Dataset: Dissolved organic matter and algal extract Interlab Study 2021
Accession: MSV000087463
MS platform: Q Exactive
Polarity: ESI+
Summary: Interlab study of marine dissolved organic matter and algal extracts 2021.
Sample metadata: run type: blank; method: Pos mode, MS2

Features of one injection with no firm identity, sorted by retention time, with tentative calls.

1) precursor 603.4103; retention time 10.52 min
mass_to_charge = 57.071 | rel = 0.769 | ion = C4H9+
mass_to_charge = 87.045 | rel = 0.284 | ion = C4H7O2+
mass_to_charge = 89.060 | rel = 1.000 | ion = C4H9O2+
mass_to_charge = 95.086 | rel = 0.184 | ion = C7H11+
mass_to_charge = 97.065 | rel = 0.183 | ion = C6H9O+
mass_to_charge = 99.045 | rel = 0.132 | ion = C5H7O2+
mass_to_charge = 107.086 | rel = 0.130 | ion = C8H11+
mass_to_charge = 109.102 | rel = 0.186 | ion = C8H13+
mass_to_charge = 113.060 | rel = 0.126 | ion = C6H9O2+
mass_to_charge = 121.065 | rel = 0.368 | ion = C8H9O+
mass_to_charge = 123.081 | rel = 0.298
mass_to_charge = 133.086 | rel = 0.540 | ion = C6H13O3+
mass_to_charge = 147.080 | rel = 0.186 | ion = C10H11O+
mass_to_charge = 165.091 | rel = 0.171 | ion = C10H13O2+
mass_to_charge = 177.113 | rel = 0.145 | ion = C8H17O4+
mass_to_charge = 177.128 | rel = 0.238 | ion = C12H17O+
mass_to_charge = 233.190 | rel = 0.409 | ion = C16H25O+
mass_to_charge = 277.216 | rel = 0.385 | ion = C18H29O2+
Best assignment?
Ion formula probably C32H59O10+.

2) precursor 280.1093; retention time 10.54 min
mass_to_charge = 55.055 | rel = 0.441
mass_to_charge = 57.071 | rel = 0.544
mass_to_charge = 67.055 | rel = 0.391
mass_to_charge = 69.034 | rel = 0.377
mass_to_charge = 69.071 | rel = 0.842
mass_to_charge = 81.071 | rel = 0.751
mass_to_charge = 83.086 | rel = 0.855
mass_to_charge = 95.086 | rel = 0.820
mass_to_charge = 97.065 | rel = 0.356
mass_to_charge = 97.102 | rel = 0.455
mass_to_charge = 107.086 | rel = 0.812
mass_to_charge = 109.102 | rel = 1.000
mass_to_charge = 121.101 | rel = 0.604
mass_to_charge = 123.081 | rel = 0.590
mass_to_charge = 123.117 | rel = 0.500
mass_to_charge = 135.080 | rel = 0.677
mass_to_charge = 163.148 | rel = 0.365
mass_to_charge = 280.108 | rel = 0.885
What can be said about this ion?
Ranked ion formulas (unconfirmed): C14H19NO3P+ (score 0.34, explains 96%); C15H19ClNO2+ (score 0.16, explains 96%). Small ions: 97.102 C7H13+, 83.086 C6H11+, 69.071 C5H9+, 67.055 C5H7+, 57.071 C4H9+, 55.055 C4H7+.

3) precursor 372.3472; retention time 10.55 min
mass_to_charge = 57.071 | rel = 0.207 | ion = C4H9+
mass_to_charge = 69.071 | rel = 0.389 | ion = C5H9+
mass_to_charge = 73.048 | rel = 0.178
mass_to_charge = 81.071 | rel = 0.311 | ion = C6H9+
mass_to_charge = 83.086 | rel = 0.408 | ion = C6H11+
mass_to_charge = 91.058 | rel = 1.000
mass_to_charge = 95.086 | rel = 0.420 | ion = C7H11+
mass_to_charge = 97.102 | rel = 0.426 | ion = C7H13+
mass_to_charge = 109.102 | rel = 0.350 | ion = C8H13+
mass_to_charge = 111.117 | rel = 0.204 | ion = C8H15+
mass_to_charge = 121.101 | rel = 0.168
mass_to_charge = 123.080 | rel = 0.197
mass_to_charge = 123.117 | rel = 0.210
mass_to_charge = 286.009 | rel = 0.286
mass_to_charge = 287.007 | rel = 0.203
mass_to_charge = 319.298 | rel = 0.209 | ion = C22H39O+ loss of 2 H2O + NH3
mass_to_charge = 356.070 | rel = 0.250
mass_to_charge = 357.066 | rel = 0.166
What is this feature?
Ion formula probably C22H46NO3+. Another ion of the same compound would help confirm this.

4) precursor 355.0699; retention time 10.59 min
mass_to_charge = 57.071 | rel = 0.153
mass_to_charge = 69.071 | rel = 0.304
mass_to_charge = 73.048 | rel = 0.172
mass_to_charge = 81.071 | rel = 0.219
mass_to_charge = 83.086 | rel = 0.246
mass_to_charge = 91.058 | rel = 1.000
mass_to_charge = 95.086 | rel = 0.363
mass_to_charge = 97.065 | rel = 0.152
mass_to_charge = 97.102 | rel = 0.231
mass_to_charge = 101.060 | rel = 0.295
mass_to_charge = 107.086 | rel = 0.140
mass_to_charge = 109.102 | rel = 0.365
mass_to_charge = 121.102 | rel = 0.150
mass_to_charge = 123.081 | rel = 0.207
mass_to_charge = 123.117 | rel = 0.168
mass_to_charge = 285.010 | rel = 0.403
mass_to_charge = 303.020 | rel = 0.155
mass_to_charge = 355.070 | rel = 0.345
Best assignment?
Small ions: 97.102 C7H13+, 83.086 C6H11+, 81.071 C6H9+, 69.071 C5H9+, 57.071 C4H9+.

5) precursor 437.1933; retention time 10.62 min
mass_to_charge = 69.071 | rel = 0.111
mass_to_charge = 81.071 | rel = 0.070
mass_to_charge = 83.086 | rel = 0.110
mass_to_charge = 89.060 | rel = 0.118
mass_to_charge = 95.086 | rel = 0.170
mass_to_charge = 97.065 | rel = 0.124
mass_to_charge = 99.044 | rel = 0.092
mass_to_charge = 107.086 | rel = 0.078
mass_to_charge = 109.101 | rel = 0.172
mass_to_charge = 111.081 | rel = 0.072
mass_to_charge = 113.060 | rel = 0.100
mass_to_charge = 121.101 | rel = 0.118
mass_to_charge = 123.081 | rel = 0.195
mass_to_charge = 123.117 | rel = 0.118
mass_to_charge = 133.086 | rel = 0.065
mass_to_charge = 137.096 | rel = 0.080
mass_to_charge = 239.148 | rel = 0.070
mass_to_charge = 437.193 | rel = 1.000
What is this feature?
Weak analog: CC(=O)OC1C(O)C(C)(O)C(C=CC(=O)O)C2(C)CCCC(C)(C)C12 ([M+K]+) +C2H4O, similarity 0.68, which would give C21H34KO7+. Ranked ion formulas (unconfirmed): C26H29O6+ (score 0.09, explains 100%). Small ions: 89.060 C4H9O2+, 83.086 C6H11+, 69.071 C5H9+. Often a marker: 89.060 (polyethylene glycol unit); isomers are possible.

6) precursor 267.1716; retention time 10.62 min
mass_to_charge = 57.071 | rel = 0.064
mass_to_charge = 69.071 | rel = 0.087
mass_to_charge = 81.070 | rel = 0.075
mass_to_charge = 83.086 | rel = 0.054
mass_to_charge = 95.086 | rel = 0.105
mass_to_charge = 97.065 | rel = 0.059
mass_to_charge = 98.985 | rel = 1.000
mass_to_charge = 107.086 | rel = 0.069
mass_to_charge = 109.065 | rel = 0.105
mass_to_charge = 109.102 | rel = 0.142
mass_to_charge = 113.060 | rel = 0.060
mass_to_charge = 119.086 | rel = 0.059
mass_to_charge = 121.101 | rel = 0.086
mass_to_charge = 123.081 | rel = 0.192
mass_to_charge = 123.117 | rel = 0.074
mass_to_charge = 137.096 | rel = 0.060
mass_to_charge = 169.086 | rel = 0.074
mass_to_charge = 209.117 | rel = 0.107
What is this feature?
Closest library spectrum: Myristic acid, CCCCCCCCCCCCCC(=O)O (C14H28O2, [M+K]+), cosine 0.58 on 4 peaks; too weak to name it. Ranked ion formulas (unconfirmed): C12H28O4P+ (score 0.30, explains 91%); C14H28KO2+ (score 0.08, explains 87%). Small ions: 83.086 C6H11+, 69.071 C5H9+, 57.071 C4H9+.

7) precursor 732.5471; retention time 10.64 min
mass_to_charge = 81.071 | rel = 0.026
mass_to_charge = 87.045 | rel = 0.124 | ion = C4H7O2+
mass_to_charge = 89.060 | rel = 1.000 | ion = C4H9O2+
mass_to_charge = 90.064 | rel = 0.037
mass_to_charge = 93.071 | rel = 0.030
mass_to_charge = 95.086 | rel = 0.041 | ion = C7H11+
mass_to_charge = 97.065 | rel = 0.052 | ion = C6H9O+
mass_to_charge = 99.044 | rel = 0.031
mass_to_charge = 107.071 | rel = 0.053 | ion = C4H11O3+
mass_to_charge = 107.086 | rel = 0.031
mass_to_charge = 109.102 | rel = 0.059 | ion = C8H13+
mass_to_charge = 113.060 | rel = 0.039
mass_to_charge = 123.081 | rel = 0.076
mass_to_charge = 131.070 | rel = 0.046 | ion = C6H11O3+
mass_to_charge = 133.086 | rel = 0.657 | ion = C6H13O3+
mass_to_charge = 177.112 | rel = 0.233 | ion = C8H17O4+
mass_to_charge = 221.138 | rel = 0.029
mass_to_charge = 547.331 | rel = 0.125 | ion = C24H51O13+ loss of C12H27N
Which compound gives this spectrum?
Likely formula C36H74O13 ([M+NH4]+, ion C36H78NO13+).
Chance of each structure for C36H74O13 [M+NH4]+: CCCCCCCCCCCCOCCOCCOCCOCCOCCOCCOCCOCCOCCOCCOCCOCCO (50%); other (50%)

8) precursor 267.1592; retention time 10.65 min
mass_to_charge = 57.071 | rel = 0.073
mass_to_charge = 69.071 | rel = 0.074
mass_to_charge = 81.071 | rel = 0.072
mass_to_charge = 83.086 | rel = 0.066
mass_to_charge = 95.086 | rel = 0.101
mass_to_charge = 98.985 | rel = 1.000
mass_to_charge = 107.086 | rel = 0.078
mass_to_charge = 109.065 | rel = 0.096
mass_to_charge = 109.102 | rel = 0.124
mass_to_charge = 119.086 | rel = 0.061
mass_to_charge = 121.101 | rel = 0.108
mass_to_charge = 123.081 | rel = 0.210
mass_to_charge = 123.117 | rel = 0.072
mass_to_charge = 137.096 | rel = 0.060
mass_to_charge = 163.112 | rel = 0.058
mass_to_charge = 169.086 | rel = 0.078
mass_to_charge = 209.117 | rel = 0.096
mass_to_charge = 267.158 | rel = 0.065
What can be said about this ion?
Composition C15H23O4+; not identified further. Much of the strong signal is not assigned to this ion.
